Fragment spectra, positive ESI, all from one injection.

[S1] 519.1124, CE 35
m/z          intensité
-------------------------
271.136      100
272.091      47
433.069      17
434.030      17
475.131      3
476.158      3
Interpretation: Composition C24H23O13+; not identified further. This scan alone may not settle the call. Retention time: 50.7 min.

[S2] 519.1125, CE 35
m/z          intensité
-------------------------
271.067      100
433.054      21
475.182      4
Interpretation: Composition C24H23O13+; not identified further. This scan alone may not settle the call. Retention time: 50.6 min.

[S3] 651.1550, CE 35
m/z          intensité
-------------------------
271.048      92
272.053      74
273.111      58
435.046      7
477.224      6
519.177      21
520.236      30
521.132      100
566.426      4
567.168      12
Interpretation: Composition C29H31O17+; not identified further. This scan alone may not settle the call. Retention time: 50.6 min.

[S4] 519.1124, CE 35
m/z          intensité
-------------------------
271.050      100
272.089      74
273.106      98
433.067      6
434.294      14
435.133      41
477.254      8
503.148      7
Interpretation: Composition C24H23O13+; not identified further. This scan alone may not settle the call. Much of the strong signal is not assigned to this ion. Retention time: 50.7 min.

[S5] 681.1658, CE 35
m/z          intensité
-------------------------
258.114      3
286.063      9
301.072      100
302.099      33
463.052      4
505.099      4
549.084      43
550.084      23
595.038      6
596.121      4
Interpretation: Tentative composition C30H33O18+. Retention time: 50.7 min.
Candidates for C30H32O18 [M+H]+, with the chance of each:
Chrysoeriol 7-O-(6''-malonyl-apiosyl-glucoside), COc1cc(-c2cc(=O)c3c(O)cc(OC4OC(COC(=O)CC(=O)O)C(O)C(O)C4OC4OCC(O)(CO)C4O)cc3o2)ccc1O (0.17)
none of these (0.83)
Peaks:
301.072 C16H13O6+
302.099 C13H18O8+•

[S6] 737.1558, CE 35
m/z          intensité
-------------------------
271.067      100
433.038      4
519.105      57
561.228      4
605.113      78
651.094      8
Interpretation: Losses from the precursor: C5H8O4 to 605.113. Ranked ion formulas (unconfirmed): C24H39N2O20P2+ (97% of fragment height). Retention time: 50.8 min.

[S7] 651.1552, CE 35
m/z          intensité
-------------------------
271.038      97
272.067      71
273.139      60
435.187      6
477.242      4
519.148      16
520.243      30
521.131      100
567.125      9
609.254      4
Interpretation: Composition C29H31O17+; not identified further. This scan alone may not settle the call. Retention time: 50.6 min.
Peaks:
272.067 C15H12O5+•
519.148 C25H27O12+
521.131 C24H25O13+

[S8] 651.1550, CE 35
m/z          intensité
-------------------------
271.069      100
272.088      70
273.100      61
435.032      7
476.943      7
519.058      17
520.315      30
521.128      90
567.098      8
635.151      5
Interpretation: Composition C29H31O17+; not identified further. This scan alone may not settle the call. Retention time: 50.7 min.

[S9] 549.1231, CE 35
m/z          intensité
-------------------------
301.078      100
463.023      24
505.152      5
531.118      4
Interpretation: Composition C25H25O14+; not identified further. This scan alone may not settle the call. Retention time: 50.8 min.

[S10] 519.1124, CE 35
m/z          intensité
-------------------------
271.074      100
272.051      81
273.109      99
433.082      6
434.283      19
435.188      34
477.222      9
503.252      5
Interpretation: Composition C24H23O13+; not identified further. This scan alone may not settle the call. Retention time: 50.8 min.

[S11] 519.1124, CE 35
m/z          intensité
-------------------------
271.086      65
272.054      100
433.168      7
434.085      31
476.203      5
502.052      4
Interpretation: Composition C24H23O13+; not identified further. This scan alone may not settle the call. Retention time: 50.7 min.

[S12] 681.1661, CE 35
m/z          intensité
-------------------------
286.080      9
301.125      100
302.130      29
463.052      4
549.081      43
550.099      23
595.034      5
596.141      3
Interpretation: Composition C30H33O18+; not identified further. This scan alone may not settle the call. Retention time: 50.7 min.

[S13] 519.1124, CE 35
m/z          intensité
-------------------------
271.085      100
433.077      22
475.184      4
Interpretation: Composition C24H23O13+; not identified further. This scan alone may not settle the call. Much of the strong signal is not assigned to this ion. Retention time: 50.7 min.

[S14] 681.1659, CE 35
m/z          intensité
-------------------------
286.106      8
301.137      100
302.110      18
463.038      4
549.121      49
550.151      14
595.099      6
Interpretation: Composition C30H33O18+; not identified further. This scan alone may not settle the call. Much of the strong signal is not assigned to this ion. Retention time: 50.8 min.

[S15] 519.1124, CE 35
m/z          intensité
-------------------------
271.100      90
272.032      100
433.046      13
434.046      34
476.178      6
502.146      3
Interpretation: Composition C24H23O13+; not identified further. This scan alone may not settle the call. Retention time: 50.7 min.

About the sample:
Listed for the study as a whole: Petroselinum crispum, blank sample
Acquired on: LTQ-FT (Thermo Fisher Scientific)
Sample: cultivar: Paramount; treatment: greenhouse grown; organism: Petroselinum crispum
Title: LC-MS analysis of parsley
